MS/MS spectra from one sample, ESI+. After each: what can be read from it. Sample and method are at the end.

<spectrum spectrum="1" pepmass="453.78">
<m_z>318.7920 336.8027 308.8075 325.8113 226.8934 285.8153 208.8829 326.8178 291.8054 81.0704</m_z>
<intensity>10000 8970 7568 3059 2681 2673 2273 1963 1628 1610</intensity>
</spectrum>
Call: Likely inorganic or metal-containing ion. RT 633 s.

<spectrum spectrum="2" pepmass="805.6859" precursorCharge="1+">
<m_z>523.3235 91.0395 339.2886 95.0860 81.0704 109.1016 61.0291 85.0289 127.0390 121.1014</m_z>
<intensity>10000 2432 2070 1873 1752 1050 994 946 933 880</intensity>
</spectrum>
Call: Fragments with one fitting formula: 109.1016 C8H13+, 95.0860 C7H11+, 91.0395 C3H7O3+, 85.0289 C4H5O2+, 81.0704 C6H9+, 61.0291 C2H5O2+. RT 633 s.

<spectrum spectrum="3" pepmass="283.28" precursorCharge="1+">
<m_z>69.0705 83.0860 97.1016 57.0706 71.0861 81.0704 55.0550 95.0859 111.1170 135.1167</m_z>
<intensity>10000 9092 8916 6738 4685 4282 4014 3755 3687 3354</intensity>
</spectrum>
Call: Fragments with one fitting formula: 83.0860 C6H11+, 81.0704 C6H9+, 71.0861 C5H11+, 69.0705 C5H9+, 57.0706 C4H9+, 55.0550 C4H7+. RT 634 s.

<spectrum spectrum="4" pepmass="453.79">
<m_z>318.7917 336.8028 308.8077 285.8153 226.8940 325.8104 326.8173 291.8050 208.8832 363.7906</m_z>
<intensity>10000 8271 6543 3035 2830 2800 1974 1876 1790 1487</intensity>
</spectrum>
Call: Likely inorganic or metal-containing ion. RT 637 s.

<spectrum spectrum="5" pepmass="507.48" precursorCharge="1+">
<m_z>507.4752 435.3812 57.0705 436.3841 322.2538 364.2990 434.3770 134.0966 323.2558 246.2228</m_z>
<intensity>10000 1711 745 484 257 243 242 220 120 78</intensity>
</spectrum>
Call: Fragments with one fitting formula: 134.0966 C9H12N+, 57.0705 C4H9+. RT 640 s.

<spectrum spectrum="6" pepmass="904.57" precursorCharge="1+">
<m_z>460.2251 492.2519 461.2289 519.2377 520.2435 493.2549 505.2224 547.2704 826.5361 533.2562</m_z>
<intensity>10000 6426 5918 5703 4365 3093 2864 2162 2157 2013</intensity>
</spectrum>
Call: C55H75N4O7+; most likely C55H74N4O7 as [M+H]+. No structure assigned. What was isolated is the M+1 isotope of that ion. RT 641 s.

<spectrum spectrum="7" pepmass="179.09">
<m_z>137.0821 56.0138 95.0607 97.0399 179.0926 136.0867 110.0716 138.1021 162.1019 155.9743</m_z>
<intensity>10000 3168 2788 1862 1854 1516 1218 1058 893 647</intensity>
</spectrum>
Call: Fragments with one fitting formula: 97.0399 C4H5N2O+, 95.0607 C5H7N2+, 56.0138 C2H2NO+. RT 644 s.

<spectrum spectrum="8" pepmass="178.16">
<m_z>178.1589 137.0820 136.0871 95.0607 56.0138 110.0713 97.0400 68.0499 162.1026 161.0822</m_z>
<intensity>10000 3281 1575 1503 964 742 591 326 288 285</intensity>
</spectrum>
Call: Fragments with one fitting formula: 68.0499 C4H6N+. RT 644 s.

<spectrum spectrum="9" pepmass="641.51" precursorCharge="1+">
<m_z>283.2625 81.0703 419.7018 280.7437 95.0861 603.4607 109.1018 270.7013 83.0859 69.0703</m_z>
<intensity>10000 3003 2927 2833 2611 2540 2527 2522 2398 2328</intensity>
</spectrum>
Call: Fragments with one fitting formula: 109.1018 C8H13+, 95.0861 C7H11+, 83.0859 C6H11+, 81.0703 C6H9+, 69.0703 C5H9+. RT 645 s.

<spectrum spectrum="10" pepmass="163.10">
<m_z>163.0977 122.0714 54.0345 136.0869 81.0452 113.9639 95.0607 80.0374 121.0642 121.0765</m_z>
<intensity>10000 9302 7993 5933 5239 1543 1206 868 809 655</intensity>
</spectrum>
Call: Fragments with one fitting formula: 121.0765 C7H9N2+, 95.0607 C5H7N2+, 81.0452 C4H5N2+, 54.0345 C3H4N+. RT 650 s.

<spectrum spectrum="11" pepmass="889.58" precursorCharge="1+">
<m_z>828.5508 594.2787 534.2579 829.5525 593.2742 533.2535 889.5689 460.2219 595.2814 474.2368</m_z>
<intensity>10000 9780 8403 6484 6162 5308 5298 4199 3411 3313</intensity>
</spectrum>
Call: Tentative composition C55H75N4O6+. What was isolated is the M+2 isotope of that ion. RT 653 s.

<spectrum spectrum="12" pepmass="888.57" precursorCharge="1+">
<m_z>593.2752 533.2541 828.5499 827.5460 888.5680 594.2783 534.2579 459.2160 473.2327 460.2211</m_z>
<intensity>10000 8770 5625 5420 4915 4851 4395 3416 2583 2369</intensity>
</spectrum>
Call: C55H75N4O6+; most likely C55H74N4O6 as [M+H]+. No structure assigned. What was isolated is the M+1 isotope of that ion. RT 654 s.

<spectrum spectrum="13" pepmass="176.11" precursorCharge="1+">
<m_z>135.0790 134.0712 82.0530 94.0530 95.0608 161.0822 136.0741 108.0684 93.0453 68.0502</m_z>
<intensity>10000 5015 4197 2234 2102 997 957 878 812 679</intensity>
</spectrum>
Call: No confident match or formula. RT 657 s.

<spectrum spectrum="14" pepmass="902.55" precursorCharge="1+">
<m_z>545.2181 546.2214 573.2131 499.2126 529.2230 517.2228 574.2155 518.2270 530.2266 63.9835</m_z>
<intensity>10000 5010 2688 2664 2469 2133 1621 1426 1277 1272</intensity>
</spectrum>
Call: C55H73N4O7+; most likely C55H72N4O7 as [M+H]+. No structure assigned. What was isolated is the M+1 isotope of that ion. RT 658 s.

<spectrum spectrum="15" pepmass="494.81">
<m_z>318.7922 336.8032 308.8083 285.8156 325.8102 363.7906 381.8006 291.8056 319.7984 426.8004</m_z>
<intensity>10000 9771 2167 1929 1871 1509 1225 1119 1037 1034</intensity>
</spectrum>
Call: Likely inorganic or metal-containing ion. RT 660 s.

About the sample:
Species: Euphorbiaceae
MS platform: Q-Exactive Plus
Preparation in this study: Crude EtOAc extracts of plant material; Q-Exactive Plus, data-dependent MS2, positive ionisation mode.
Method: Q-Exactive Plus, ddMS2, positive mode
Setting: New Caledonia
Extract: ethyl acetate
Material: plant crude extract
Title: New Caledonian Euphorbiaceae part1
Keywords: euphorbiaceae, new-caledonia
Accession: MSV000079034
